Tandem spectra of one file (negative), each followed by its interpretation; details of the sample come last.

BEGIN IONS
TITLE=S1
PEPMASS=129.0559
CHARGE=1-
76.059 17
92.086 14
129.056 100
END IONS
Composition C6H9O3-; not identified further. A better scan would help confirm this. RT = 1.3 min CE 77.

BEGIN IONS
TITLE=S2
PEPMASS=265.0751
59.014 14 C2H3O2-
79.958 25
95.952 5
96.960 100 HO4S-
END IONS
Best ion formula, uncertain: C10H17O6S-. Estimated probability 0.72. The spectrum may be mixed. RT = 1.3 min CE 77.

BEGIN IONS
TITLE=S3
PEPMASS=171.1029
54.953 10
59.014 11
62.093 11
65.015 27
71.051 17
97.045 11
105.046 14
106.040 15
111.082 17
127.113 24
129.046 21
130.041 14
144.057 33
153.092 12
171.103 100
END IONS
Best ion formula, uncertain: C9H15O3-. The spectrum may be mixed. RT = 1.3 min CE 77.

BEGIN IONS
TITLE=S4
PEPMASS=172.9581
57.035 2
64.020 2
66.010 3
67.030 3
76.970 28 CHO2S- (CH4O3S lost)
91.031 3
132.057 5
136.937 5 C2HO3S2- (2 H2O lost)
146.072 3
154.948 100 C2H3O4S2- (H2O lost)
158.890 3
172.958 4 C2H5O5S2- (precursor)
END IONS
Best ion formula, uncertain: C2H5O5S2-. A better scan would help confirm this. Estimated probability 0.75. RT = 1.3 min CE 77.

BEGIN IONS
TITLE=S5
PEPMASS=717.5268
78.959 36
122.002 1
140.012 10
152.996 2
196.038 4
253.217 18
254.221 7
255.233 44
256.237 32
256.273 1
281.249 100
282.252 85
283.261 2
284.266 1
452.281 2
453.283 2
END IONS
Likely the lipid PE 34:1 (C39H76NO8P, [M-H]-). What was isolated is the M+1 isotope of that ion. Estimated probability 0.79. RT = 1.4 min CE 77.

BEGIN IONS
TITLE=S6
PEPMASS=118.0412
49.054 13
50.004 46 C3N- (C3H4N2 lost)
52.019 37 C3H2N- (C3H2N2 lost)
64.019 52 C4H2N- (C2H2N2 lost)
65.015 67 C3HN2- (C3H3N lost)
77.015 36 C4HN2- (C2H3N lost)
91.030 47 C5H3N2- (HCN lost)
100.926 100
118.041 83 C6H4N3- (precursor)
END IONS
C6H4N3-; most likely C6H5N3 as [M-H]-. No structure assigned. Estimated probability 0.98. RT = 1.4 min CE 77.
Structure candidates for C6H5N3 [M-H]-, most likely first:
- 5H-pyrrolo[2,3-b]pyrazine, c1cnc2[nH]ccc2n1, p=0.07
- propane-1,1,3-tricarbonitrile, N#CCCC(C#N)C#N, p=0.05
- Pyrazolopyrimidine, c1cnc2ccnn2c1, p=0.03
- not listed, p=0.85

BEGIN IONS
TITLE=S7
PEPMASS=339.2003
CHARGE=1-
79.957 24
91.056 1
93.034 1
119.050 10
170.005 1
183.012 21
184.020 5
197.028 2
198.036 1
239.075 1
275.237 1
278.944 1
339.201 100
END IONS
Probably not a sample metabolite as such: calcium adduct ion, CaC13H35N2O3S-. Estimated probability 0.50. RT = 1.4 min CE 77.

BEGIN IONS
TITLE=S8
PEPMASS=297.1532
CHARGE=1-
59.014 2 C2H3O2-
79.957 27
80.965 1
93.035 1
97.066 1
119.050 10 C8H7O-
183.012 25 C8H7O3S-
183.033 2
184.020 7 C8H8O3S-•
197.028 1 C9H9O3S-
198.036 2
297.153 100 C16H25O3S- (precursor)
END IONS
[M-H]- of C16H26O3S; a weak lead is 4-decan-3-ylbenzenesulfonic acid, CCCCCCCC(CC)c1ccc(S(=O)(=O)O)cc1 or something close to it. Class: Benzene and substituted derivatives. Estimated probability 0.51. RT = 1.4 min CE 77.
Structure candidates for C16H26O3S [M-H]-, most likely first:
- 4-decan-3-ylbenzenesulfonic acid, CCCCCCCC(CC)c1ccc(S(=O)(=O)O)cc1, p=0.26
- 4-decan-5-ylbenzenesulfonic acid, CCCCCC(CCCC)c1ccc(S(=O)(=O)O)cc1, p=0.13
- C10-LAS, CCCCCCC(CCC)c1ccc(S(=O)(=O)O)cc1, p=0.10
- 4-decan-2-ylbenzenesulfonic acid, CCCCCCCCC(C)c1ccc(S(=O)(=O)O)cc1, p=0.09
- not listed, p=0.42

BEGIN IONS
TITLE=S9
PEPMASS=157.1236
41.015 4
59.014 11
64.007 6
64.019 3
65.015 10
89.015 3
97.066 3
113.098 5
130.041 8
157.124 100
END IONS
Best ion formula, uncertain: C9H17O2-. A better scan would help confirm this. RT = 1.4 min CE 77.

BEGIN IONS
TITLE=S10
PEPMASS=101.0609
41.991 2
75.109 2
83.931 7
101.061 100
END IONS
Composition C5H9O2-; not identified further. RT = 1.4 min CE 77.

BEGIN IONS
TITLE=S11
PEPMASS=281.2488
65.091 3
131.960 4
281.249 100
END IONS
Composition C18H33O2-; not identified further. A better scan would help confirm this. RT = 1.4 min CE 77.

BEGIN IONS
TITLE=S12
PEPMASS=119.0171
59.967 10
60.975 15 CHOS- (C3H6O lost)
65.015 2
76.970 64 CHO2S- (C3H6 lost)
94.981 3
101.007 8 C4H5OS- (H2O lost)
101.924 3
117.002 2
119.017 100 C4H7O2S- (precursor)
END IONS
Best ion formula, uncertain: C4H7O2S-. Class: Sulfonyls. Estimated probability 0.51. RT = 1.4 min CE 77.

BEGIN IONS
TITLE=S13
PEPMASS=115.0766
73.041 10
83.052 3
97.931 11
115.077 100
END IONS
Composition C6H11O2-; not identified further. A better scan would help confirm this. RT = 1.4 min CE 77.

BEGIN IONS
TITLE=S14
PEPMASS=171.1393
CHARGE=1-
59.014 8 C2H3O2-
127.113 21 C8H15O- (C2H4O lost)
153.093 13
171.139 100 C10H19O2- (precursor)
END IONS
C10H19O2-; most likely C10H20O2 as [M-H]-. No structure assigned. Estimated probability 0.89. The spectrum may be mixed. RT = 1.4 min CE 77.

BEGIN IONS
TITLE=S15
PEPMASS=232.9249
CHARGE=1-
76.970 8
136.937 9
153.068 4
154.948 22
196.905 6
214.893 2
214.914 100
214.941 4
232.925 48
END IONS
Reads as inorganic or metal-containing ion. Estimated probability 0.80. RT = 1.4 min CE 77.

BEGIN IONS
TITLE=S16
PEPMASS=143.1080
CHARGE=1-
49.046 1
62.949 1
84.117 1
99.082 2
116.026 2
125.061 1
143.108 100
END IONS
Tentatively Valproic acid, CCCC(CCC)C(=O)O (C8H16O2, [M-H]-). RT = 1.4 min CE 77.

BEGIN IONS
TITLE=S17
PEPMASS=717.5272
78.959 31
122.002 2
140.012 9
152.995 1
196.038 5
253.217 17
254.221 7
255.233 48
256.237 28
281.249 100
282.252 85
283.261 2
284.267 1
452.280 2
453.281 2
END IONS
Likely the lipid PE 34:1 (C39H76NO8P, [M-H]-). What was isolated is the M+1 isotope of that ion. Estimated probability 0.79. RT = 1.4 min CE 77.

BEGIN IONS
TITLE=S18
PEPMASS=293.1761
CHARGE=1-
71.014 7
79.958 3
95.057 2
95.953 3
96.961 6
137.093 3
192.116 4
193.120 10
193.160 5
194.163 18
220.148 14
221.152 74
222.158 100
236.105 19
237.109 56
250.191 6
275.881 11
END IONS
Best ion formula, uncertain: C17H25O4-. Some main peaks are unassigned, so the spectrum may be mixed. RT = 1.4 min CE 77.

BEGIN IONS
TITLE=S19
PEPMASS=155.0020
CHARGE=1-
48.948 55
59.014 74 C2H3O2- (CH4O3S lost)
76.970 100 CHO2S- (C2H6O3 lost)
END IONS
Best ion formula, uncertain: C3H7O5S-. Estimated probability 0.89. RT = 1.4 min CE 77.

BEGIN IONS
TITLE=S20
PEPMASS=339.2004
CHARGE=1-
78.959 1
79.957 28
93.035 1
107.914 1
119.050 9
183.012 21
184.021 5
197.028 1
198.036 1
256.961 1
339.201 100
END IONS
Probably not a sample metabolite as such: calcium adduct ion, CaC13H35N2O3S-. Estimated probability 0.50. RT = 1.4 min CE 77.

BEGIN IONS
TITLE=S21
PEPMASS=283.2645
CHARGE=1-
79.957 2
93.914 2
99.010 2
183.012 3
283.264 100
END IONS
Composition C18H35O2-; not identified further. RT = 1.4 min CE 77.

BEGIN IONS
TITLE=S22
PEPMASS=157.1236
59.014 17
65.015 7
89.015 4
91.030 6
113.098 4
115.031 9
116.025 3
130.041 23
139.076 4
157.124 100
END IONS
C9H17O2-; most likely C9H18O2 as [M-H]-. No structure assigned. RT = 1.4 min CE 77.

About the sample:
Organism or sample type: Escherichia coli
Instrument: Thermo Orbitrap Exploris 240
Preparation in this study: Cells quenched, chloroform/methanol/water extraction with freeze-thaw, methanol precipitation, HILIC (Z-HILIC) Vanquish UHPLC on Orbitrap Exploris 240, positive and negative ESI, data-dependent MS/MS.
Sample metadata: strain: clinical isolate; material: bacterial cell pellet; time: 4 h; dose: 4x MIC
Study: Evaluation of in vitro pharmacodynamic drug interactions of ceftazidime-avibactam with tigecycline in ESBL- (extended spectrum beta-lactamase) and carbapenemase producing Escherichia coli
